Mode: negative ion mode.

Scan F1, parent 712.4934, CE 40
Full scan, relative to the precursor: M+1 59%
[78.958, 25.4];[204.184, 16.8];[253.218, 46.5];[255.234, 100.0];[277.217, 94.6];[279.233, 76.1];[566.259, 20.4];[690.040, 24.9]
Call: The ion is C39H71NO8P-. Class: Glycerophospholipids. tR 383 s.
Peak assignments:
- 279.233 = C18H31O2-
- 277.217 = C18H29O2-
- 253.218 = C16H29O2-

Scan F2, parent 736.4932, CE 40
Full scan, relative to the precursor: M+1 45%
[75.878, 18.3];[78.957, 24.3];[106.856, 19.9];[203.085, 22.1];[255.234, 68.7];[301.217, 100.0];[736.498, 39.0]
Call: Tentative composition C41H71NO8P-. This scan alone may not settle the call. tR 384 s.

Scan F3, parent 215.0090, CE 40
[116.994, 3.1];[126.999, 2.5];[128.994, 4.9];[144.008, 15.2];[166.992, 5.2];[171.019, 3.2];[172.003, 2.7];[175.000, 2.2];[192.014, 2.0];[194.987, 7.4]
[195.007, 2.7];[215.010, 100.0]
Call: Reads as metal adduct ion. tR 387 s.

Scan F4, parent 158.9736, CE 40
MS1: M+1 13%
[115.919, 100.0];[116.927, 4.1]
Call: Reads as inorganic or metal-containing ion. tR 389 s.

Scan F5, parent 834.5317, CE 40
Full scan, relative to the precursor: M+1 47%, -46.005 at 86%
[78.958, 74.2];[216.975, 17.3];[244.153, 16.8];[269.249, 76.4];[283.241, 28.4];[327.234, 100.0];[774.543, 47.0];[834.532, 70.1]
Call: Tentative composition C46H77NO10P-. tR 391 s.

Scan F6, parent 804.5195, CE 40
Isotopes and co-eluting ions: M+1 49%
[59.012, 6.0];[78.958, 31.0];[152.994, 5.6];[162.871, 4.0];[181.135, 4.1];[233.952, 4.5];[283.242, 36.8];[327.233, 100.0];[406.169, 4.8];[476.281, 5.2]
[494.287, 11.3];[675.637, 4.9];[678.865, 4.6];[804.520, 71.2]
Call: Probably PE O-38:8, C43H72NO7P, as [M+CH3COO]-. Another ion of the same compound would help confirm this. tR 396 s.
Peak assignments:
- 804.520 = C45H75NO9P- (precursor)
- 327.233 = C22H31O2-
- 283.242 = C21H31-

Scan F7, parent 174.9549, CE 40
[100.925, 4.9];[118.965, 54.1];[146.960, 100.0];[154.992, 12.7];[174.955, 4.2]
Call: Reads as inorganic or metal-containing ion. tR 396 s.

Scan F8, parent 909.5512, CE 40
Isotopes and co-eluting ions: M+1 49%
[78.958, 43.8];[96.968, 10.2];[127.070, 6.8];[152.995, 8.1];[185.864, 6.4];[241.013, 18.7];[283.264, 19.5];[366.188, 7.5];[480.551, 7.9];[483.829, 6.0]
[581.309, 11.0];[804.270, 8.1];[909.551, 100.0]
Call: Tentative composition C49H82O13P-. This scan alone may not settle the call. tR 402 s.

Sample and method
Sample origin: Mus musculus
Mass spectrometer: Thermo Q Exactive Plus Orbitrap
Study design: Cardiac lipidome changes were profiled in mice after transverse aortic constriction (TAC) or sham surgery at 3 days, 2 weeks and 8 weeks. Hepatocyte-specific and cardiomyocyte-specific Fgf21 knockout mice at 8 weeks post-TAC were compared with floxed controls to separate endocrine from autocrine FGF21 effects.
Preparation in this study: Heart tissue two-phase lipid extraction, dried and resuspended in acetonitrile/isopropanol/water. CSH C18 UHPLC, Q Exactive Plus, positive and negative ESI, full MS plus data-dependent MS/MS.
Run details: genotype: Fgf21 floxed control (wild type); material: heart; method: negative ion mode, reversed phase C18; treatment: sham surgery (control); time: 2 weeks post-surgery
Data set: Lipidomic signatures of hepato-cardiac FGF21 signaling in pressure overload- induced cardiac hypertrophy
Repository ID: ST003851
